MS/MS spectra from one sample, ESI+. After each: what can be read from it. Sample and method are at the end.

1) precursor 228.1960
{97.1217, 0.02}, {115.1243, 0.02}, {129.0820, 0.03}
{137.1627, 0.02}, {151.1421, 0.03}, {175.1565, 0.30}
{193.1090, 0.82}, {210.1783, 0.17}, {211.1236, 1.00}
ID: Ion formula probably C13H26NO2+. A better scan would help confirm this. Some main peaks are unassigned, so the spectrum may be mixed. Observed at 202 s.

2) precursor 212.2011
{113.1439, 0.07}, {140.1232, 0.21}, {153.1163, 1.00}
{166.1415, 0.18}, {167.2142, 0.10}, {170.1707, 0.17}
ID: Ion formula probably C13H26NO+. A better scan would help confirm this. Observed at 247 s.

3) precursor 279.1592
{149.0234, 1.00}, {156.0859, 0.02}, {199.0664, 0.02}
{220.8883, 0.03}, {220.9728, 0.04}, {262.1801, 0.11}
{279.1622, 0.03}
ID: Ion C16H23O4+, likely [M+H]+ of C16H22O4; structure open. Likely class: Benzene and substituted derivatives. Observed at 205 s.
Ranked candidates for C16H22O4 [M+H]+: Dibutyl phthalate, CCCCOC(=O)c1ccccc1C(=O)OCCCC, p=30%; Diisobutyl phthalate, CC(C)COC(=O)c1ccccc1C(=O)OCC(C)C, p=11%; MEHP, CCCCC(CC)COC(=O)c1ccccc1C(=O)O, p=7%; Octyl hydrogen phthalate, CCCCCCCCOC(=O)c1ccccc1C(=O)O, p=5%; something else, p=47%
Peaks: 149.0234 C8H5O3+; 279.1622 precursor

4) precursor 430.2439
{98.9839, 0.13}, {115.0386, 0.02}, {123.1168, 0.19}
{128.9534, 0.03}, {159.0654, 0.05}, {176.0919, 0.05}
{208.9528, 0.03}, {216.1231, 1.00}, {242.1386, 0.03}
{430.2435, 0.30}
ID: [M+H]+ of C21H35NO8; best candidate, uncertain: COC(=O)CCC(=O)OCCN1C(C)(C)CC(OC(=O)CCC(=O)OC)CC1(C)C. Observed at 238 s.
Ranked candidates for C21H35NO8 [M+H]+: COC(=O)CCC(=O)OCCN1C(C)(C)CC(OC(=O)CCC(=O)OC)CC1(C)C, p=69%; CC1(C)CC(OC(=O)CCCC(=O)O)CC(C)(C)N1CCOC(=O)CCCC(=O)O (in silico), p=3%; something else, p=28%
Peaks: 123.1168 C9H15+; 159.0654 C7H11O4+; 176.0919 C7H14NO4+; 216.1231 C10H18NO4+; 430.2435 precursor

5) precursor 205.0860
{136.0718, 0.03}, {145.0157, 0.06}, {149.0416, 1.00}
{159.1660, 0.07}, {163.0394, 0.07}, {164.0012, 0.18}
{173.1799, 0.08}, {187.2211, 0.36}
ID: Likely inorganic or metal-containing ion. A better scan would help confirm this. Observed at 251 s.

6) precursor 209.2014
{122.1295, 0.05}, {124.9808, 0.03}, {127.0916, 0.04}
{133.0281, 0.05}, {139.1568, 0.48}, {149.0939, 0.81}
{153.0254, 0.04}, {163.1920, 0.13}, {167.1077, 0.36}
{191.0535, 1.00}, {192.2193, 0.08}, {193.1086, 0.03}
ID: Likely siloxane background ion. A better scan would help confirm this. Observed at 216 s.

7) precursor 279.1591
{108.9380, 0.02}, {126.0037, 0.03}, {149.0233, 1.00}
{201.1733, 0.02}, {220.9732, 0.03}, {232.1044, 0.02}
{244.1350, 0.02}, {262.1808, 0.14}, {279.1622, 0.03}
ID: Ion C16H23O4+, likely [M+H]+ of C16H22O4; structure open. A better scan would help confirm this. Observed at 218 s.
Ranked candidates for C16H22O4 [M+H]+: Dibutyl phthalate, CCCCOC(=O)c1ccccc1C(=O)OCCCC, p=30%; Octyl hydrogen phthalate, CCCCCCCCOC(=O)c1ccccc1C(=O)O, p=5%; Diisobutyl phthalate, CC(C)COC(=O)c1ccccc1C(=O)OCC(C)C, p=5%; something else, p=60%
Peaks: 149.0233 C8H5O3+; 279.1622 precursor

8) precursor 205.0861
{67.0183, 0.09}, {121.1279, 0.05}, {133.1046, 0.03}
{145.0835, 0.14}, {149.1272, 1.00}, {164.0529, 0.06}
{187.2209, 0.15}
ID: Ion formula probably C12H13O3+. A better scan would help confirm this. Some main peaks are unassigned, so the spectrum may be mixed. Observed at 213 s.

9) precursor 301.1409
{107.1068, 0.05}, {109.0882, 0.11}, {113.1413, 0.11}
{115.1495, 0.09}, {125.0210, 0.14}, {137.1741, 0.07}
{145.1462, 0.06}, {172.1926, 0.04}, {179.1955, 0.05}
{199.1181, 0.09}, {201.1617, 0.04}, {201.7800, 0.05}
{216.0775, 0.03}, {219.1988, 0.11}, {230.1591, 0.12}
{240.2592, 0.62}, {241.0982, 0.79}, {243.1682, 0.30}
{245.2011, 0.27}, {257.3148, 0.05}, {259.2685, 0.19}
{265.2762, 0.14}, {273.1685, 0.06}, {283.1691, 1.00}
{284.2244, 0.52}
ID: Composition C16H22NaO4+; not identified further. Another ion of the same compound would help confirm this. Some main peaks are unassigned, so the spectrum may be mixed. Observed at 233 s.

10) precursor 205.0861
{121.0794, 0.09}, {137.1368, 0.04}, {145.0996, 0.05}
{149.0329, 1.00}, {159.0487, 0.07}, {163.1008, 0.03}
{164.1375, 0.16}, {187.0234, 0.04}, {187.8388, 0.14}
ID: Ion formula probably C12H13O3+. A better scan would help confirm this. Some main peaks are unassigned, so the spectrum may be mixed. Observed at 225 s.

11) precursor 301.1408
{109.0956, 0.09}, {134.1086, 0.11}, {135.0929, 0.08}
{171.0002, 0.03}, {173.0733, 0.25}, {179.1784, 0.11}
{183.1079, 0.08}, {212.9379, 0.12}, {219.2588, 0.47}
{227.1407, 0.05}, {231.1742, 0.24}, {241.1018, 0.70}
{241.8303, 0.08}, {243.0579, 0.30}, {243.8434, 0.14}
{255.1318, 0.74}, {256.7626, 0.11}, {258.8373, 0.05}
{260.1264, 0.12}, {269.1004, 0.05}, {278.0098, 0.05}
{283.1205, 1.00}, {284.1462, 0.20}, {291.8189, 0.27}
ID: Composition C16H22NaO4+; not identified further. Another ion of the same compound would help confirm this. Some main peaks are unassigned, so the spectrum may be mixed. Observed at 220 s.

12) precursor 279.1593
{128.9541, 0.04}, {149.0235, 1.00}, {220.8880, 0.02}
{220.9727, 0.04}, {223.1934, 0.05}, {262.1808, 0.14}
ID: Ion formula probably C16H23O4+. A better scan would help confirm this. Observed at 243 s.
Ranked candidates for C16H22O4 [M+H]+: Dibutyl phthalate, CCCCOC(=O)c1ccccc1C(=O)OCCCC, p=18%; Diisobutyl phthalate, CC(C)COC(=O)c1ccccc1C(=O)OCC(C)C, p=5%; Octyl hydrogen phthalate, CCCCCCCCOC(=O)c1ccccc1C(=O)O, p=4%; something else, p=73%
Peaks: 149.0235 C8H5O3+

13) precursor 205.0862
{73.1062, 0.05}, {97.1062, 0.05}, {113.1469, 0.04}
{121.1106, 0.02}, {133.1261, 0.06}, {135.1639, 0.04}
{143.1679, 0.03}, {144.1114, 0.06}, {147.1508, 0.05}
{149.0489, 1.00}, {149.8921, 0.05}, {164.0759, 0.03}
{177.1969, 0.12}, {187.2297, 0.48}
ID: Likely inorganic or metal-containing ion. A better scan would help confirm this. Observed at 201 s.

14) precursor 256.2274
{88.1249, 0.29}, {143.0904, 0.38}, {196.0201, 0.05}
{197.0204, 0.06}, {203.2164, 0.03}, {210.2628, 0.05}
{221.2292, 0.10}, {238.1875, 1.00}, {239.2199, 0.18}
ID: Ion formula probably C15H30NO2+. A better scan would help confirm this. Some main peaks are unassigned, so the spectrum may be mixed. Observed at 242 s.

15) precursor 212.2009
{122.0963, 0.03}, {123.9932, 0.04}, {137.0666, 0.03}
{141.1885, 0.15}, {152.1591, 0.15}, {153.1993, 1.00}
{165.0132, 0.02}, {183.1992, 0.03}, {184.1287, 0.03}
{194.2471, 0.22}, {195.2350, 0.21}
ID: Ion formula probably C13H26NO+. Some main peaks are unassigned, so the spectrum may be mixed. Observed at 209 s.

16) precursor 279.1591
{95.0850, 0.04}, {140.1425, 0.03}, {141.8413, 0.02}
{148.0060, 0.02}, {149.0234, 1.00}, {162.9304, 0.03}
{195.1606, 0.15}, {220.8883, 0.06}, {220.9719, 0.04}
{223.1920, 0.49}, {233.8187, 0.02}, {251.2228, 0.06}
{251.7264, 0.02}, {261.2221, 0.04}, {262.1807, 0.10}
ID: Ion C16H23O4+, likely [M+H]+ of C16H22O4; structure open. Observed at 256 s.
Ranked candidates for C16H22O4 [M+H]+: Dibutyl phthalate, CCCCOC(=O)c1ccccc1C(=O)OCCCC, p=14%; something else, p=86%
Peaks: 149.0234 C8H5O3+

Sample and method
Sample origin: Homo sapiens
Acquired on: LTQ Orbitrap Velos
Run details: strain: Huh7 cell line; time: 48 h post infection; method: positive ion mode lipidomics, LC-MS/MS; treatment: mock infection; material: cultured cells (lipid extract)
Data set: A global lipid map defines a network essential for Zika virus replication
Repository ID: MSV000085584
